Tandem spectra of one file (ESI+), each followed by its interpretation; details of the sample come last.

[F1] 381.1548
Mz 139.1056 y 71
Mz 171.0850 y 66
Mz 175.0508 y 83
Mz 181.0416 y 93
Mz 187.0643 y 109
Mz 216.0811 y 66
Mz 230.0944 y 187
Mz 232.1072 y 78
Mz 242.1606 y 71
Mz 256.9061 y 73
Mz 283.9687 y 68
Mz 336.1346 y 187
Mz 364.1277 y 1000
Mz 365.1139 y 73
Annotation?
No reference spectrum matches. Tentative formulas, best first: C19H24F2N2O2P+ (score 0.44, explains 76%); C17H25N4O4S+ (score 0.12, explains 76%). Precursor loses NH3 to 364.1277, CH3NO to 336.1346. RT 122 s.

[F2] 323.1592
Mz 105.0350 y 86
Mz 116.0662 y 95
Mz 124.0735 y 262 assignment C7H10NO+
Mz 148.0670 y 76
Mz 164.0673 y 570
Mz 165.0719 y 164
Mz 182.0806 y 1000 assignment C9H12NO3+
Mz 183.0871 y 245
Mz 210.1400 y 78
Mz 260.1283 y 88 assignment C15H18NO3+ loss of CH5NO2
Mz 261.1094 y 103 assignment C15H17O4+ loss of CH6N2O
Mz 289.1230 y 90
Mz 321.1255 y 78
Mz 321.1692 y 100
What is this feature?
Ion formula probably C16H23N2O5+. RT 154 s.

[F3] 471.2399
Mz 113.0943 y 101 assignment C7H13O+
Mz 166.0635 y 107
Mz 221.1566 y 126 assignment C11H25O2S+
Mz 233.0757 y 470
Mz 261.1086 y 1000 assignment C15H17O4+
Mz 262.1158 y 117
Mz 299.1331 y 114
Mz 355.2630 y 347 assignment C21H39O2S+
Mz 373.2691 y 107 assignment C24H37O3+ loss of H2O4S
Mz 407.2193 y 148 assignment C23H35O4S+ loss of CH2O2 + H2O
Mz 453.2281 y 259 assignment C24H37O6S+ loss of H2O
Mz 468.2170 y 167
Mz 469.1718 y 189
Mz 469.2304 y 139
Which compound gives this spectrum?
Likely formula C24H38O7S ([M+H]+, ion C24H39O7S+). Class: Steroids and steroid derivatives. This scan alone may not settle the call. RT 201 s.
Possible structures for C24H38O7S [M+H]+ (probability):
  CC(CCC(=O)O)C1CCC2C3CCC4CC(OS(=O)(=O)O)CCC4(C)C3CC(=O)C12C (in silico) 0.11
  CC(CCC(=O)OS(=O)(=O)O)C1CCC2C3CCC4CC(O)CCC4(C)C3CC(=O)C12C (in silico) 0.03
  not listed 0.86

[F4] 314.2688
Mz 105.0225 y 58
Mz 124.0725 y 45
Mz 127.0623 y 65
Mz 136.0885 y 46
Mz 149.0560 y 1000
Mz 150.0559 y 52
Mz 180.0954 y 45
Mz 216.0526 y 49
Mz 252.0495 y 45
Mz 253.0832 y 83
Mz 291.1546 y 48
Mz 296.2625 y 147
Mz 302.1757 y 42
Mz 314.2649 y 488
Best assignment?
The ion is C18H36NO3+. This scan alone may not settle the call. Some main peaks are unassigned, so the spectrum may be mixed. RT 210 s.

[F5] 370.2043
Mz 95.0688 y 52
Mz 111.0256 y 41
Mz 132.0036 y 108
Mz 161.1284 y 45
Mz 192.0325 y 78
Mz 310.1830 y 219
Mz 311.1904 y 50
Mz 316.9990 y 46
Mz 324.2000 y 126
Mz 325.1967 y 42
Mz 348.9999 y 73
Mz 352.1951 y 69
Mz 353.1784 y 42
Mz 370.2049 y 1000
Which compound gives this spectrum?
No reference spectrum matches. Tentative formulas, best first: C19H32NO4S+ (score 0.50, explains 60%). If right, neutral C19H31NO4S, [M+H]+. Assuming C19H32NO4S+: fragment formulas: 353.1784 C19H29O4S+, 352.1951 C19H30NO3S+, 324.2000 C18H30NO2S+, 310.1830 C17H28NO2S+, 192.0325 C6H10NO4S+, 111.0256 C6H7S+. Precursor loses NH3 to 353.1784, H2O to 352.1951, CH2O2 to 324.2000, C2H4O2 to 310.1830. RT 220 s.

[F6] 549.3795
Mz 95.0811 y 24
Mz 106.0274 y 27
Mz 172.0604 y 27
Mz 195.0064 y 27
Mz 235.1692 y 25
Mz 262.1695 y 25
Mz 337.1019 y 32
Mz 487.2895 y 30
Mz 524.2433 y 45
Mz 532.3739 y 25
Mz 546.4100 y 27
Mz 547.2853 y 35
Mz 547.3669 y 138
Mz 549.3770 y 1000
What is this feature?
Ion formula probably C32H53O7+. This scan alone may not settle the call. RT 314 s.

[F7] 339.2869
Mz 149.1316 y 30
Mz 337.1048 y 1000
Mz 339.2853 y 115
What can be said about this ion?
Ion formula probably C21H39O3+. Possibly formed in the source. Some main peaks are unassigned, so the spectrum may be mixed. RT 326 s.

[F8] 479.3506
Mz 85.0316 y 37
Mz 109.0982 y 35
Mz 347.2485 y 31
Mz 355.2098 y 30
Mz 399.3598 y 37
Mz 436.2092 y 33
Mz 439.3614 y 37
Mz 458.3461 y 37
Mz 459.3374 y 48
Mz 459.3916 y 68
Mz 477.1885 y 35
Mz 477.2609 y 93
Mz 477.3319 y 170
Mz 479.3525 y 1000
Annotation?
The ion is C30H48NaO3+. Another ion of the same compound would help confirm this. RT 345 s.

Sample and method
Organism or sample type: Homo sapiens
Mass spectrometer: maXis
Clinical group: healthy
Material: feces
Project: DrugMetabolism
Tags: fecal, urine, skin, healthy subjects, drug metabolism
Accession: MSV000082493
